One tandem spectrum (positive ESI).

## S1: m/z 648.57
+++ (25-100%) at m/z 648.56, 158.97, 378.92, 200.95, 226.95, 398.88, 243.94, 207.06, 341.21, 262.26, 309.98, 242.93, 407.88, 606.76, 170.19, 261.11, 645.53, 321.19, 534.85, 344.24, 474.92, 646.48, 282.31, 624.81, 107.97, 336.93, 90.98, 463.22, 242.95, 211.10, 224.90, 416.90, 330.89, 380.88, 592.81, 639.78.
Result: Likely inorganic or metal-containing ion. Estimated probability 0.65. Retention 10.5 min.

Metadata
Species: Homo sapiens
Mass spectrometer: maXis
Clinical group: cystic fibrosis
Material: sputum
Method: maXis qTOF, positive mode
Extract: ethyl acetate then methanol
Data set: 4y longitudinal
Accession: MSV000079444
